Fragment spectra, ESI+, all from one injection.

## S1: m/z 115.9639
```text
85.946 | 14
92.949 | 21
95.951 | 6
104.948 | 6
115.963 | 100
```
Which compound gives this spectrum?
Reads as inorganic or metal-containing ion. Estimated probability 0.80. tR 599 s.

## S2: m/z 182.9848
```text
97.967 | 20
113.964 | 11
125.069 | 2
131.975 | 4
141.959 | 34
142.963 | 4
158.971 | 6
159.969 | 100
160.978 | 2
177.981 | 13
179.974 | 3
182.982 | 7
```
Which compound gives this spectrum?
Reads as inorganic or metal-containing ion. Estimated probability 0.80. tR 600 s.

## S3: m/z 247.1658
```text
124.086 | 100 [C6H10N3+]
125.088 | 14
155.970 | 3
164.116 | 3
165.117 | 10
189.108 | 3
205.079 | 3
205.970 | 2
206.140 | 14 [C10H16N5+ (loss of C2H3N)]
207.132 | 3
226.891 | 4
228.834 | 3
230.148 | 9
247.166 | 72 [C12H19N6+ precursor]
```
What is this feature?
Ion formula C12H19N6+; adduct and structure open. A better scan would help confirm this. Estimated probability 0.97. tR 599 s.

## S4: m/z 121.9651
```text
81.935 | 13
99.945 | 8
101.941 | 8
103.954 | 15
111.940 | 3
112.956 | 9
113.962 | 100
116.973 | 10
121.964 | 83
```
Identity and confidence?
Reads as inorganic or metal-containing ion. Estimated probability 0.80. tR 599 s.

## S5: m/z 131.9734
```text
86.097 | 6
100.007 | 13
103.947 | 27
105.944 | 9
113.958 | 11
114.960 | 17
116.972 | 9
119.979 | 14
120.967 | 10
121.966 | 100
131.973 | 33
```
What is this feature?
Likely iron adduct ion: FeC2H6NO2+. A better scan would help confirm this. Estimated probability 0.93. tR 599 s.

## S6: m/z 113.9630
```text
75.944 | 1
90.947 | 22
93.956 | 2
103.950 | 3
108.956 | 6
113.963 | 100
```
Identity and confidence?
Reads as inorganic or metal-containing ion. Estimated probability 0.80. tR 600 s.

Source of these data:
Source: Homo sapiens
Mass spectrometer: maXis
Preparation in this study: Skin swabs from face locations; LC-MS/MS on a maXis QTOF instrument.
Treatment: Colgate facial cleanser
Material: facial skin swab
Time: day 14, 84 hours after use
Study: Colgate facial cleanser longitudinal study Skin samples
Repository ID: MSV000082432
